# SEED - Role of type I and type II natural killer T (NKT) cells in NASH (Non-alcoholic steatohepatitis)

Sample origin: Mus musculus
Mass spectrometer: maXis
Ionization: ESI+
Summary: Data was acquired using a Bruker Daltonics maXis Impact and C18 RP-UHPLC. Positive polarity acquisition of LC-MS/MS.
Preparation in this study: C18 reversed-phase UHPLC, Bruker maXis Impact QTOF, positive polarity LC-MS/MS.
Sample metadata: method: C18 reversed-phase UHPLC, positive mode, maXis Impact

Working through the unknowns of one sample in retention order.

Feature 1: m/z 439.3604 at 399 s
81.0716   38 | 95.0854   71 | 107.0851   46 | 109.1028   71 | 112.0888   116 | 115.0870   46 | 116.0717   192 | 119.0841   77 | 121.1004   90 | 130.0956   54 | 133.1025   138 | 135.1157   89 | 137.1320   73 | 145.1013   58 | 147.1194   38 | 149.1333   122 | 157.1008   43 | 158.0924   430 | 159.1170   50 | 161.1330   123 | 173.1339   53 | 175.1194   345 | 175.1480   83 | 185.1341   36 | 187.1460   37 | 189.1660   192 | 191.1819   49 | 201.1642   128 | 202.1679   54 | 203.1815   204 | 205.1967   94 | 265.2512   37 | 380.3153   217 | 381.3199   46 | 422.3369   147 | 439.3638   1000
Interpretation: Small ions: 173.1339 C13H17+, 161.1330 C12H17+, 159.1170 C12H15+, 158.0924 C6H12N3O2+, 149.1333 C11H17+, 145.1013 C11H13+, 133.1025 C10H13+, 116.0717 C5H10NO2+, 115.0870 C5H11N2O+, 95.0854 C7H11+. Formula: undetermined. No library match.

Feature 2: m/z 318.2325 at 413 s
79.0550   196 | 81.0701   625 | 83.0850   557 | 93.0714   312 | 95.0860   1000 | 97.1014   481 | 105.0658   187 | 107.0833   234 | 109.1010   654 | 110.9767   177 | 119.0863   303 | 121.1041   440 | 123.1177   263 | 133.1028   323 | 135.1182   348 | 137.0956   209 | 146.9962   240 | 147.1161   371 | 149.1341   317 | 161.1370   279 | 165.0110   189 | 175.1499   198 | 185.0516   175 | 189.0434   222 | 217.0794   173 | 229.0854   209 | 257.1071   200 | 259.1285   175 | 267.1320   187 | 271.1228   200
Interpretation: Small ions: 123.1177 C9H15+, 109.1010 C8H13+, 105.0658 C3H9N2O2+, 97.1014 C7H13+, 95.0860 C7H11+, 83.0850 C6H11+, 81.0701 C6H9+, 79.0550 C6H7+. Formula: undetermined. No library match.

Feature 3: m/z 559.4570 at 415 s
81.0704   77 (C6H9+) | 83.0859   81 (C6H11+) | 95.0855   119 (C7H11+) | 97.1017   192 (C7H13+) | 107.0858   48 (C8H11+) | 109.1016   144 (C8H13+) | 111.1173   165 (C8H15+) | 121.1016   169 (C9H13+) | 123.1179   110 (C9H15+) | 125.0966   66 (C8H13O+) | 125.1333   51 (C9H17+) | 133.1021   111 (C10H13+) | 135.1178   250 (C10H15+) | 136.1207   49 | 137.0966   62 (C9H13O+) | 137.1326   80 (C10H17+) | 139.1124   103 (C9H15O+) | 143.1080   44 (C8H15O2+) | 147.1176   152 (C11H15+) | 149.1322   78 (C11H17+) | 151.1116   114 (C10H15O+) | 151.1485   92 (C11H19+) | 153.1278   164 (C10H17O+) | 161.1336   173 (C12H17+) | 165.1284   138 (C11H17O+) | 171.1391   49 (C10H19O2+) | 175.1487   58 (C13H19+) | 179.1443   128 (C12H19O+) | 193.1951   85 (C14H25+) | 217.1962   622 (C16H25+) | 218.1990   150 | 235.2069   1000 (C16H27O+) | 236.2104   174 | 253.2176   967 (C16H29O2+) | 254.2213   181 | 271.2271   227 (C16H31O3+)
Interpretation: Ion formula probably C32H63O7+.
Chance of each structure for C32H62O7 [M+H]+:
0.07 O=C(O)CCCCCCCCC(O)CCCCCCOC(=O)CCCCCCCCC(O)CCCCCCO
0.06 O=C(O)CCCCCCCCC(CCCCCCO)OC(=O)CCCCCCCCC(O)CCCCCCO
0.87 none of these
